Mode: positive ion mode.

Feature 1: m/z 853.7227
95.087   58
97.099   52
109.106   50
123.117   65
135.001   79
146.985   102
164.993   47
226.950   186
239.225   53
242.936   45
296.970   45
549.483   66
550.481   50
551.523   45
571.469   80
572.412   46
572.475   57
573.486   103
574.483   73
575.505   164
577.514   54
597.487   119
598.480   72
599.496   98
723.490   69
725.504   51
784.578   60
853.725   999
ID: Tentative composition C53H98NaO6+. The call may need more than this one scan. tR 9.8 min.

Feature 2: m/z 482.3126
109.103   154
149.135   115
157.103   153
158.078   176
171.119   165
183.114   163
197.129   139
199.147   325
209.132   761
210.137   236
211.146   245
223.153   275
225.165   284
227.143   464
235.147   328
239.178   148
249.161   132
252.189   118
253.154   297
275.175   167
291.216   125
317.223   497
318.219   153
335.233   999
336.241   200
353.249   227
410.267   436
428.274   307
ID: Tentative composition C26H44NO7+. This ion alone may not settle the call. Estimated probability 0.78. tR 3.8 min.

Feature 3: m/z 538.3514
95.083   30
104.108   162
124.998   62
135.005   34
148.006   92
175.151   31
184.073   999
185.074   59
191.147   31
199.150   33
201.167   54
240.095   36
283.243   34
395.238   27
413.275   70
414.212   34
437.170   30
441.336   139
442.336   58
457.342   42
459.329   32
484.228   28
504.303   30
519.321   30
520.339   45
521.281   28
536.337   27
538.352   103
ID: Likely formula C26H52NO8P ([M+H]+, ion C26H53NO8P+). Estimated probability 0.91. tR 5.4 min.

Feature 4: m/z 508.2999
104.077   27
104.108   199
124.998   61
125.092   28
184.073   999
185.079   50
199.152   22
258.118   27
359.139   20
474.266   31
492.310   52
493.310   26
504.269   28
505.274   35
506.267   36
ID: Likely formula C24H46NO8P ([M+H]+, ion C24H47NO8P+). Class: Glycerophospholipids. Estimated probability 0.80. tR 4.8 min.

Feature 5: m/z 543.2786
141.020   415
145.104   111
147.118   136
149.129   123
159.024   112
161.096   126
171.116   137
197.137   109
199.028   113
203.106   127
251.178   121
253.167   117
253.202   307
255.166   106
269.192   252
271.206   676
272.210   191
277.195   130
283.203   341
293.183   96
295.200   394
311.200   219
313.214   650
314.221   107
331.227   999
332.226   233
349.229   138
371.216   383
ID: Tentative composition C27H43O11+. Estimated probability 0.59. tR 3.8 min.
Possible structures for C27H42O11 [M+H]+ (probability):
Cortolone-3-glucuronide, CC12CC(OC3OC(C(=O)O)C(O)C(O)C3O)CCC1CCC1C2C(=O)CC2(C)C1CCC2(O)C(O)CO: 0.40
CC12CCC(OC3OC(C(=O)O)C(O)C(O)C3O)CC1CCC1C2C(=O)CC2(C)C1CCC2(O)C(O)CO: 0.03
not listed: 0.57

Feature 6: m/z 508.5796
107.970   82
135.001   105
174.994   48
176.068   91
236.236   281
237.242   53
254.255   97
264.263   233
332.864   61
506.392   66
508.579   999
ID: Tentative composition C35H74N+. A better scan would help confirm this. tR 9.0 min.

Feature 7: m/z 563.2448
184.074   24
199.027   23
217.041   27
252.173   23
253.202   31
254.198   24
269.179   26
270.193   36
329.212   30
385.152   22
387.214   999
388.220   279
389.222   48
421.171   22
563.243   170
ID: Tentative composition C27H40NaO11+. Estimated probability 0.60. tR 3.7 min.

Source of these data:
Source given for the study: animalia
MS platform: maXis
Preparation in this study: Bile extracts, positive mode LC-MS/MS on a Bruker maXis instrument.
Method: positive mode LC-MS/MS, maXis
Material: bile
Study: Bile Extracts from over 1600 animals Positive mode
